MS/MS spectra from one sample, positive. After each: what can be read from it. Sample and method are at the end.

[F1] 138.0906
121.0888 100
138.0916 90 C8H12NO+ (precursor)
96.0817 15 C6H10N+ loss of C2H2O
67.0542 13 C5H7+ loss of C3H5NO
93.0437 12
69.0717 9
95.0697 7
77.0373 3
Result: C8H12NO+; most likely C8H11NO as [M+H]+. No structure assigned. Confidence 0.71.
Ranked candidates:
2,4,6-Trimethylpyridine 1-oxide, Cc1cc(C)[n+]([O-])c(C)c1 as [M+H]+, p=0.25
1-hydroxy-2,4,5-trimethylpyridin-1-ium, Cc1cc(C)[n+](O)cc1C as [M]+, p=0.13
1-hydroxy-2,3,6-trimethylpyridin-1-ium, Cc1ccc(C)[n+](O)c1C as [M]+, p=0.09
1-hydroxy-2,3,4-trimethylpyridin-1-ium, Cc1cc[n+](O)c(C)c1C as [M]+, p=0.07
2,3,5-trimethyl-1-oxidopyridin-1-ium, Cc1cc(C)c(C)[n+]([O-])c1 as [M+H]+, p=0.04
something else, p=0.42

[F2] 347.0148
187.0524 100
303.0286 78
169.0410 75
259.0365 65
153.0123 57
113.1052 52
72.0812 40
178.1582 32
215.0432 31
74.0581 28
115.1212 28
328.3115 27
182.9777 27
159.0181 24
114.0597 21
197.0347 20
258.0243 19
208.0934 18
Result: Small ions: 115.1212 C6H15N2+, 72.0812 C4H10N+.

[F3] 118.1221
59.0735 100
58.0654 76 C3H8N+ loss of C3H8O
44.0499 18 C2H6N+ loss of C4H10O
72.0810 12 C4H10N+ loss of C2H6O
100.1120 9 C6H14N+ loss of H2O
45.0345 9 C2H5O+ loss of C4H11N
74.0962 5 C4H12N+ loss of C2H4O
118.1213 4 C6H16NO+ (precursor)
46.0657 3
Result: Likely N,N-Diethylethanolamine, CCN(CC)CCO (C6H15NO, [M+H]+). Likely class: Organonitrogen compounds. Confidence 0.80.
Ranked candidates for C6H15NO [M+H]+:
N,N-Diethylethanolamine, CCN(CC)CCO, p=0.80
something else, p=0.20

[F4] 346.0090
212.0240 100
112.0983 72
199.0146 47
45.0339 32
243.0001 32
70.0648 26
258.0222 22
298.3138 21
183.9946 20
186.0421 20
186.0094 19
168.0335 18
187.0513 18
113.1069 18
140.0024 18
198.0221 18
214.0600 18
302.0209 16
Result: Mass differences fit CO2 to 302.0209. Small ions: 113.1069 C6H13N2+, 70.0648 C4H8N+, 45.0339 C2H5O+.

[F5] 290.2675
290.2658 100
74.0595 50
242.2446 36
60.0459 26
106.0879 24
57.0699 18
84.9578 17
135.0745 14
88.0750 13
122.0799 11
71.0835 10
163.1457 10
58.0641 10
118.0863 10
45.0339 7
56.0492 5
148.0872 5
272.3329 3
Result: Small ions: 122.0799 C4H12NO3+, 118.0863 C5H12NO2+, 88.0750 C4H10NO+, 74.0595 C3H8NO+, 60.0459 C2H6NO+, 58.0641 C3H8N+, 57.0699 C4H9+, 56.0492 C3H6N+, 45.0339 C2H5O+.

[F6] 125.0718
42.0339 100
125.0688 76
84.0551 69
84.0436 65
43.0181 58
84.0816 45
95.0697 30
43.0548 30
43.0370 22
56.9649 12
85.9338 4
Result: Small ions: 43.0548 C3H7+, 43.0181 C2H3O+, 42.0339 C2H4N+.

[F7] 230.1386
230.1408 100 C12H16N5+ (precursor)
124.0866 17 C6H10N3+
82.0655 14 C5H8N+
72.0424 13
153.9018 11
121.0748 11 C7H9N2+
156.9829 11
212.2309 9
84.9599 4
149.0774 2
189.1252 2
148.0871 2 C8H10N3+ loss of C4H6N2
Result: Tentative composition C12H16N5+. This spectrum alone may not be enough to confirm it. Confidence 0.80.

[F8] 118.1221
59.0734 100
58.0654 82 C3H8N+ loss of C3H8O
44.0504 23 C2H6N+ loss of C4H10O
72.0812 19 C4H10N+ loss of C2H6O
100.1124 18 C6H14N+ loss of H2O
45.0339 13 C2H5O+ loss of C4H11N
74.0968 13 C4H12N+ loss of C2H4O
118.1220 8 C6H16NO+ (precursor)
46.0661 3
Result: Likely N,N-Diethylethanolamine, CCN(CC)CCO (C6H15NO, [M+H]+). Likely class: Organonitrogen compounds. Confidence 0.80.
Ranked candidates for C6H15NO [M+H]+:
N,N-Diethylethanolamine, CCN(CC)CCO, p=0.80
something else, p=0.20

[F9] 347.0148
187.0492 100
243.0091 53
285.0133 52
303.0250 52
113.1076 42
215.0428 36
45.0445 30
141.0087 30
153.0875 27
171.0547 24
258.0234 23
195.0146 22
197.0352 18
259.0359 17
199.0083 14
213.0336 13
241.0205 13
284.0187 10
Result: Mass differences fit CO2 to 303.0250. Small ions: 113.1076 C6H13N2+.

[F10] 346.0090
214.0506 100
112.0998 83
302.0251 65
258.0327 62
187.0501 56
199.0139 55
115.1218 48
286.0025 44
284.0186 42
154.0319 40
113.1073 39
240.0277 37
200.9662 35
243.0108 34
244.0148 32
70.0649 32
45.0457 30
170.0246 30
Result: Small ions: 115.1218 C6H15N2+, 113.1073 C6H13N2+, 70.0649 C4H8N+.

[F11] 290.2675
290.2675 100 C16H36NO3+ (precursor)
242.2458 77 C15H32NO+ loss of CH4O2
56.0471 19
68.0478 19 C4H6N+
87.0538 13
88.0752 11 C4H10NO+
58.0671 10
74.0580 10
151.9669 10
43.0177 7 C2H3O+
203.0111 6
243.2495 5
122.0795 4 C4H12NO3+
203.0867 4
Result: Tentatively N,N-bis(2-hydroxyethyl)dodecan-1-amine oxide, CCCCCCCCCCCC[N+]([O-])(CCO)CCO or a related isomer (C16H35NO3, [M+H]+). Likely class: Organonitrogen compounds. A better scan would help confirm this. Confidence 0.50.
Ranked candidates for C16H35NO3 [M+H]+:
N,N-bis(2-hydroxyethyl)dodecan-1-amine oxide, CCCCCCCCCCCC[N+]([O-])(CCO)CCO, p=0.50
something else, p=0.50

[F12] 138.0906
138.0922 100 C8H12NO+ (precursor)
121.0888 90
110.0953 20 C7H12N+ loss of CO
95.0711 19
80.0499 13 C5H6N+ loss of C3H6O
108.0817 12 C7H10N+ loss of CH2O
67.0529 10 C5H7+ loss of C3H5NO
93.0250 4
83.0607 4
92.0480 3
Result: C8H12NO+; most likely C8H11NO as [M+H]+. No structure assigned. Confidence 0.71.
Ranked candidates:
2,4,6-Trimethylpyridine 1-oxide, Cc1cc(C)[n+]([O-])c(C)c1 as [M+H]+, p=0.25
1-hydroxy-2,4,5-trimethylpyridin-1-ium, Cc1cc(C)[n+](O)cc1C as [M]+, p=0.13
1-hydroxy-2,3,6-trimethylpyridin-1-ium, Cc1ccc(C)[n+](O)c1C as [M]+, p=0.09
1-hydroxy-2,3,4-trimethylpyridin-1-ium, Cc1cc[n+](O)c(C)c1C as [M]+, p=0.07
2,3,5-trimethyl-1-oxidopyridin-1-ium, Cc1cc(C)c(C)[n+]([O-])c1 as [M+H]+, p=0.04
something else, p=0.42

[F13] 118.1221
59.0733 100
58.0655 94 C3H8N+ loss of C3H8O
44.0501 30 C2H6N+ loss of C4H10O
72.0809 19 C4H10N+ loss of C2H6O
100.1116 16 C6H14N+ loss of H2O
45.0339 11 C2H5O+ loss of C4H11N
74.0965 10 C4H12N+ loss of C2H4O
118.1229 8 C6H16NO+ (precursor)
Result: Likely N,N-Diethylethanolamine, CCN(CC)CCO (C6H15NO, [M+H]+). Likely class: Organonitrogen compounds. Confidence 0.80.
Ranked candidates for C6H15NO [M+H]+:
N,N-Diethylethanolamine, CCN(CC)CCO, p=0.80
something else, p=0.20

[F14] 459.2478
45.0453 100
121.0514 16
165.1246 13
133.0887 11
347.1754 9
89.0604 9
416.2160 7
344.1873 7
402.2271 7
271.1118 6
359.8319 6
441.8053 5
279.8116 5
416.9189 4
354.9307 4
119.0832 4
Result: Ranked ion formulas (unconfirmed): C25H35N2O6+ 0.18. Small ions: 89.0604 C4H9O2+.

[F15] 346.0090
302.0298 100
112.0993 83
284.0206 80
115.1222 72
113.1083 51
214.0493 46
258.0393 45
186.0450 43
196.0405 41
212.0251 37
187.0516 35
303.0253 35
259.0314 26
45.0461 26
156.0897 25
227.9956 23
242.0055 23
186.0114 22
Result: Small ions: 115.1222 C6H15N2+, 113.1083 C6H13N2+.

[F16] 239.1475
45.0344 100 C2H5O+
89.0605 61 C4H9O2+
43.0547 15 C3H7+
109.1015 12 C8H13+
85.0276 9 C4H5O2+
43.0182 9 C2H3O+
Result: [M+H]+ of C10H22O6; best candidate, uncertain: pentaethylene glycol, OCCOCCOCCOCCOCCO. Confidence 0.51.
Ranked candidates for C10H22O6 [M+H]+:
pentaethylene glycol, OCCOCCOCCOCCOCCO, p=0.51
something else, p=0.49

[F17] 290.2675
290.2686 100 C16H36NO3+ (precursor)
242.2464 84 C15H32NO+ loss of CH4O2
88.0774 20
42.0348 13 C2H4N+
74.0606 10 C3H8NO+
71.0850 8 C5H11+
55.0542 6 C4H7+
122.0804 6 C4H12NO3+
85.1000 5 C6H13+
118.0982 5
216.1440 5
97.0761 4
60.0008 4
201.0137 3
113.0587 3
58.0652 3
272.2574 3
Result: Tentatively N,N-bis(2-hydroxyethyl)dodecan-1-amine oxide, CCCCCCCCCCCC[N+]([O-])(CCO)CCO or a related isomer (C16H35NO3, [M+H]+). Likely class: Organonitrogen compounds. Confidence 0.58.
Ranked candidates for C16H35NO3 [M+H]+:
N,N-bis(2-hydroxyethyl)dodecan-1-amine oxide, CCCCCCCCCCCC[N+]([O-])(CCO)CCO, p=0.58
something else, p=0.42

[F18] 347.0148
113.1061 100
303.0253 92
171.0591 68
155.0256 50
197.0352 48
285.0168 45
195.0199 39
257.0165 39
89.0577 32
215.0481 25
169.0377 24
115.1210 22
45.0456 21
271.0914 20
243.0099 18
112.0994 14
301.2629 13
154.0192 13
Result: Mass differences fit CO2 to 303.0253. Small ions: 113.1061 C6H13N2+.

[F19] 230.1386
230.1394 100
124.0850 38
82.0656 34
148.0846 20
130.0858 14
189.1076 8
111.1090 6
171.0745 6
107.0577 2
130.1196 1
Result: Tentative composition C12H16N5+. This spectrum alone may not be enough to confirm it.

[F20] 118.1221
59.0734 100
58.0655 68 C3H8N+ loss of C3H8O
44.0503 23 C2H6N+ loss of C4H10O
72.0815 19 C4H10N+ loss of C2H6O
100.1117 13 C6H14N+ loss of H2O
45.0340 8 C2H5O+ loss of C4H11N
118.1207 6
74.0968 5 C4H12N+ loss of C2H4O
Result: Likely N,N-Diethylethanolamine, CCN(CC)CCO (C6H15NO, [M+H]+). Likely class: Organonitrogen compounds. Confidence 0.80.
Ranked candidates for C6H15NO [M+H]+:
N,N-Diethylethanolamine, CCN(CC)CCO, p=0.80
something else, p=0.20

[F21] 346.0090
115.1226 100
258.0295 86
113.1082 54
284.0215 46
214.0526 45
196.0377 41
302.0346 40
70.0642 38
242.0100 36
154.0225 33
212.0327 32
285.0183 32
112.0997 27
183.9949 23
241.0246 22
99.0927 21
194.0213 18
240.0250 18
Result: Small ions: 115.1226 C6H15N2+, 113.1082 C6H13N2+, 99.0927 C5H11N2+, 70.0642 C4H8N+.

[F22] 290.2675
290.2656 100 C16H36NO3+ (precursor)
242.2482 55 C15H32NO+ loss of CH4O2
74.0594 27 C3H8NO+
88.0737 26
58.0649 20 C3H8N+
122.0789 9
275.0851 9
219.1737 7
160.0639 6
84.9566 5
172.9884 5
101.0597 4 C5H9O2+
43.0540 4 C3H7+
56.0500 3 C3H6N+
86.0586 3 C4H8NO+
Result: Tentatively N,N-bis(2-hydroxyethyl)dodecan-1-amine oxide, CCCCCCCCCCCC[N+]([O-])(CCO)CCO or a related isomer (C16H35NO3, [M+H]+). Likely class: Organonitrogen compounds. Confidence 0.53.
Ranked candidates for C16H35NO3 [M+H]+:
N,N-bis(2-hydroxyethyl)dodecan-1-amine oxide, CCCCCCCCCCCC[N+]([O-])(CCO)CCO, p=0.53
something else, p=0.47

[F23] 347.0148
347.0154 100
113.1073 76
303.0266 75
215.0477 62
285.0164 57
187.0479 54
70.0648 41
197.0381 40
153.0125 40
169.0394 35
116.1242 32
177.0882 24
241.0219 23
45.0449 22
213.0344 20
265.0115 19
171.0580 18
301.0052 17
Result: Mass differences fit CO2 to 303.0266. Small ions: 113.1073 C6H13N2+, 70.0648 C4H8N+.

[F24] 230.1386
230.1388 100 C12H16N5+ (precursor)
82.0651 20 C5H8N+
124.0864 15 C6H10N3+
172.0843 12
212.0582 10
146.0820 7
107.0589 7 C6H7N2+
58.0641 7 C3H8N+
84.9599 4
172.1274 1
Result: Composition C12H16N5+; not identified further. Likely class: Diazines. A better scan would help confirm this. Confidence 0.91.

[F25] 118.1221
59.0735 100
58.0654 90 C3H8N+ loss of C3H8O
72.0811 21 C4H10N+ loss of C2H6O
44.0500 21 C2H6N+ loss of C4H10O
100.1119 13 C6H14N+ loss of H2O
118.1223 13 C6H16NO+ (precursor)
45.0344 10 C2H5O+ loss of C4H11N
74.0973 9 C4H12N+ loss of C2H4O
46.0653 5 C2H8N+ loss of C4H8O
Result: Likely N,N-Diethylethanolamine, CCN(CC)CCO (C6H15NO, [M+H]+). Likely class: Organonitrogen compounds. Confidence 0.80.
Ranked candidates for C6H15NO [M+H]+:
N,N-Diethylethanolamine, CCN(CC)CCO, p=0.80
something else, p=0.20

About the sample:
Organism or sample type: Homo sapiens
Mass spectrometer: 6545 Q-TOF LC/MS
Study: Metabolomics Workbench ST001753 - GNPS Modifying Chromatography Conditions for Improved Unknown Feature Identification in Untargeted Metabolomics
